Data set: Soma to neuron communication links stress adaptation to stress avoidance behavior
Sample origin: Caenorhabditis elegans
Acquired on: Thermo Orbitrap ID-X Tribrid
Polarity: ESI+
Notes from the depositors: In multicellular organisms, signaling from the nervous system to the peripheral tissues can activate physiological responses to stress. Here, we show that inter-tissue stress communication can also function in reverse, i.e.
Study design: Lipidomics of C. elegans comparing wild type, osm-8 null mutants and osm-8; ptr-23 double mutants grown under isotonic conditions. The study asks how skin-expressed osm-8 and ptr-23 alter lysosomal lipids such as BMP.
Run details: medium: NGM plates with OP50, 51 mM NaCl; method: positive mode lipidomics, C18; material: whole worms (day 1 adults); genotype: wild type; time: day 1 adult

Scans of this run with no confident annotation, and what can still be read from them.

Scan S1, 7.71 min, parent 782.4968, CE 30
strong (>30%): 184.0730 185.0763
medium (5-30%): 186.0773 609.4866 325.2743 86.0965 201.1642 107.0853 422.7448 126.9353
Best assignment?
Ion formula probably C42H73NO10P+.

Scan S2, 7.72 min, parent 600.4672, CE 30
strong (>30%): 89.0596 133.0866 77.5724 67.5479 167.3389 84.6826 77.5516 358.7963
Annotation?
Peaks explained: 133.0866 C6H13O3+, 89.0596 C4H9O2+. [M+NH4]+ of C30H62O10; a weak lead is Polidocanol, CCCCCCCCCCCCOCCOCCOCCOCCOCCOCCOCCOCCOCCO or something close to it. Much of the strong signal is not assigned to this ion.

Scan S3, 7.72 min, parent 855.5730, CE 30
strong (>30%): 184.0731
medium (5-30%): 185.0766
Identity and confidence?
[M+H]+ of PC 42:10, C50H80NO8P. The selected precursor is its M+1 isotope peak.

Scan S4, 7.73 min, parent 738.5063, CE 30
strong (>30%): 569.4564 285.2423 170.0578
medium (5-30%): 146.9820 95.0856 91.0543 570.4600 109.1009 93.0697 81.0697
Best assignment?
Fragment formulas: 569.4564 C37H61O4+, 285.2423 C17H33O3+, 170.0578 C4H13NO4P+. [M+H]+ of C41H72NO8P; a weak lead is CCC=CCC=CCC=CCC=CCC=CCCCC(=O)OC(COC(=O)CCCCCCCCCCCCC)COP(=O)(O)OCCN(C)C or something close to it. Class: Glycerophospholipids.
Chance of each structure for C41H72NO8P [M+H]+: CCC=CCC=CCC=CCC=CCC=CCCCC(=O)OCC(COP(=O)(O)OCCN(C)C)OC(=O)CCCCCCCCCCCCC, p=20%; CCC=CCC=CCC=CCC=CCC=CCCCC(=O)OC(COC(=O)CCCCCCCCCCCCC)COP(=O)(O)OCCN(C)C, p=19%; none of these, p=61%

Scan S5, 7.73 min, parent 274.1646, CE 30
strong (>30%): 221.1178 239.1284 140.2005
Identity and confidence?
The ion is C13H24NO5+. This scan alone may not settle the call.

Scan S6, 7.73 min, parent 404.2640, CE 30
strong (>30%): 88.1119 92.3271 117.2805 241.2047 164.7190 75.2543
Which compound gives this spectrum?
Ion formula probably C20H38NO7+. This scan alone may not settle the call. Much of the strong signal is not assigned to this ion.

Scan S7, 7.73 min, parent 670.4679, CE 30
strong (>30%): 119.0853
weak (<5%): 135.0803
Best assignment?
Ion formula probably C40H64NO7+.

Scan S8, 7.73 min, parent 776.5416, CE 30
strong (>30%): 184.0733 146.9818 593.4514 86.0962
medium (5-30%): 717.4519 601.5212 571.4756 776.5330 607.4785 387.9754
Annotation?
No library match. No confident formula. By mass alone: 86.0962 C5H12N+.

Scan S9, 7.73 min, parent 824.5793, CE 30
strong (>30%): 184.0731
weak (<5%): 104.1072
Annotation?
Probably PC 38:5;O, C46H82NO9P, as [M+H]+.

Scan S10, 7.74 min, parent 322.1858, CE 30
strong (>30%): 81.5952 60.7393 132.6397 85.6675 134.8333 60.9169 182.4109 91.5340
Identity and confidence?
Ion formula probably C14H28NO7+. This scan alone may not settle the call. Much of the strong signal is not assigned to this ion.

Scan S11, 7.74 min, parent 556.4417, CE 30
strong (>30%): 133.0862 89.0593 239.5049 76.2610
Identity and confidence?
Fragments: 133.0862 C6H13O3+, 89.0593 C4H9O2+. [M+NH4]+ of C28H58O9; a weak lead is Octaethylene glycol monododecyl ether, CCCCCCCCCCCCOCCOCCOCCOCCOCCOCCOCCOCCO or something close to it. Class: Organooxygen compounds.
Chance of each structure for C28H58O9 [M+NH4]+: Octaethylene glycol monododecyl ether, CCCCCCCCCCCCOCCOCCOCCOCCOCCOCCOCCOCCO, p=45%; none of these, p=55%

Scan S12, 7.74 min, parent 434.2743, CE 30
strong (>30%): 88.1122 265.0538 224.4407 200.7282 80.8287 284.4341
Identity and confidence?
Ion formula probably C21H40NO8+. This scan alone may not settle the call. Much of the strong signal is not assigned to this ion. The spectrum may be mixed.

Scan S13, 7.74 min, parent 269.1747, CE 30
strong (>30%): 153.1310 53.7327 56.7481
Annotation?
Ion formula probably C15H25O4+. This scan alone may not settle the call. Much of the strong signal is not assigned to this ion. The spectrum may be mixed.

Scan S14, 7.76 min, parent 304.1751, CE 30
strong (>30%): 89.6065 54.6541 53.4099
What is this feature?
Ion formula probably C14H26NO6+. Another ion of the same compound would help confirm this. Much of the strong signal is not assigned to this ion.

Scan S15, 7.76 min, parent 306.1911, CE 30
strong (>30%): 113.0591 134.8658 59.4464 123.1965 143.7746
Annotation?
Ion formula probably C14H28NO6+. This scan alone may not settle the call. Much of the strong signal is not assigned to this ion.

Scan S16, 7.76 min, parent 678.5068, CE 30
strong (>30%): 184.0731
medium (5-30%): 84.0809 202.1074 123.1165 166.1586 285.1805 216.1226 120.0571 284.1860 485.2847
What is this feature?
Peaks explained: 202.1074 C9H16NO4+, 184.0731 C5H15NO4P+, 84.0809 C5H10N+. Probably PC 28:0, C36H72NO8P, as [M+H]+. The spectrum may be mixed.

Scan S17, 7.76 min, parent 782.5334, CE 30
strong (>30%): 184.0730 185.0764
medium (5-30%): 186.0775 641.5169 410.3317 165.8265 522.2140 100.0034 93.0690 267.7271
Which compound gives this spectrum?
Fragment formulas: 184.0730 C5H15NO4P+, 100.0034 C3H2NO3+, 93.0690 C7H9+. Ion formula probably C43H77NO9P+.

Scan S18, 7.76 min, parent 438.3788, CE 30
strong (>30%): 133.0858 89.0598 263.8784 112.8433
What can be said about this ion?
Ion formula probably C23H52NO6+. The spectrum may be mixed.
Chance of each structure for C23H48O6 [M+NH4]+: 2-[2-[2-[2-(2-tridecoxyethoxy)ethoxy]ethoxy]ethoxy]ethanol, CCCCCCCCCCCCCOCCOCCOCCOCCOCCO, p=15%; none of these, p=85%

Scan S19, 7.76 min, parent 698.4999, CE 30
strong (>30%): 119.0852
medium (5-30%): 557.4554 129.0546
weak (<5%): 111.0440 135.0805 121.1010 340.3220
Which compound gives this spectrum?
Ion formula probably C42H68NO7+. This scan alone may not settle the call.
Chance of each structure for C42H64O7 [M+NH4]+: CCCCCCCCCCCCCCCCCC(=O)OCC(O)C1OC(c2ccc(C)c(C)c2)OC2COC(c3ccc(C)c(C)c3)OC21, p=21%; none of these, p=79%

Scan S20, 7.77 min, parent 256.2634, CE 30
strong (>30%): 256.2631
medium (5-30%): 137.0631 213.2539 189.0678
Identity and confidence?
Ion formula probably C16H34NO+.

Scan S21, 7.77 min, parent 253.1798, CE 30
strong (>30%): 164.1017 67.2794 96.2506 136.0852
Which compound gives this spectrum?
Ion formula probably C15H25O3+. This scan alone may not settle the call. Much of the strong signal is not assigned to this ion. The spectrum may be mixed.

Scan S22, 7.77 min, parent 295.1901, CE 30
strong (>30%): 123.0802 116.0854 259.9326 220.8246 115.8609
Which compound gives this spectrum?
Ion formula probably C17H27O4+. Much of the strong signal is not assigned to this ion. The spectrum may be mixed.

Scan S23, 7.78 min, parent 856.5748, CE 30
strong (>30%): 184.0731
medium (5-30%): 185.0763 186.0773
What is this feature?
Probably PC 42:10, C50H80NO8P, as [M+H]+. The selected precursor is its M+2 isotope peak.

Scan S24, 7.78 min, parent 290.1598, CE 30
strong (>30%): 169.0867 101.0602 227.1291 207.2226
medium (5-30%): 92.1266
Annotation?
The ion is C13H24NO6+. This scan alone may not settle the call.

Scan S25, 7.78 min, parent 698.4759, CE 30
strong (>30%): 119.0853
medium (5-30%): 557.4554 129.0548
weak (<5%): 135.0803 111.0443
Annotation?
The ion is C38H69NO8P+. Class: Glycerophospholipids. This scan alone may not settle the call. The spectrum may be mixed.

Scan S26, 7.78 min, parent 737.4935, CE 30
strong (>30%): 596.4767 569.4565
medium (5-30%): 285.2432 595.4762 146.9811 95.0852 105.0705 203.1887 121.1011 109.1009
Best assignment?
The ion is C41H71NO8P+. The selected precursor is its M+1 isotope peak.

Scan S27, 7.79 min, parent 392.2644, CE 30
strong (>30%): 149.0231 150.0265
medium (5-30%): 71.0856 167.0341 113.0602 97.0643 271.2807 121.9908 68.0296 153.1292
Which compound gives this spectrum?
Ion formula probably C19H38NO7+. This spectrum alone may not be enough to confirm it. The spectrum may be mixed.

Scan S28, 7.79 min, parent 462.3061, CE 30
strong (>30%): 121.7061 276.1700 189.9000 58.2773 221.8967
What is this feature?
Ion formula probably C23H44NO8+. Another ion of the same compound would help confirm this. Much of the strong signal is not assigned to this ion. The spectrum may be mixed.

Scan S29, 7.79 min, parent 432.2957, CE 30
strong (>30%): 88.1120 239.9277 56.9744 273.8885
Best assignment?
Ion formula probably C22H42NO7+. This scan alone may not settle the call. Much of the strong signal is not assigned to this ion. The spectrum may be mixed.

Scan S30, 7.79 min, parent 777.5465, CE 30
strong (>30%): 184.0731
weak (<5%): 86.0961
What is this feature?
A weak lead: PS 35:1, C41H78NO10P, [M+H]+. The selected precursor is its M+1 isotope peak. The spectrum may be mixed.

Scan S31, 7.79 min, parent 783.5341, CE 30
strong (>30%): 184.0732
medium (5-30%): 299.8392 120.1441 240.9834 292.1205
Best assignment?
A weak lead: PE 38:5;O, C43H76NO9P, [M+H]+. The selected precursor is its M+1 isotope peak.

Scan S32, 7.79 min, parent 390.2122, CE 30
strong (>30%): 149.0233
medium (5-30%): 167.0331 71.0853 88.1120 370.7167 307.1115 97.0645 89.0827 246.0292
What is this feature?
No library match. No confident formula. By mass alone: 97.0645 C6H9O+, 88.1120 C5H14N+, 71.0853 C5H11+. The spectrum may be mixed.

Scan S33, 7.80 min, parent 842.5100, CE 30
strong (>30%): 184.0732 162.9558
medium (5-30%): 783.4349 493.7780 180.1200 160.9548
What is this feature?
A weak lead: PC 38:7, C46H78NO8P, [M+K]+. Another ion of the same compound would help confirm this.

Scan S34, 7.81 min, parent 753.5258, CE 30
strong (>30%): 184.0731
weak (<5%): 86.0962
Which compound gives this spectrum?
Likely formula C42H74NO8P ([M+H]+, ion C42H75NO8P+). Class: Glycerophospholipids. The selected precursor is its M+1 isotope peak.
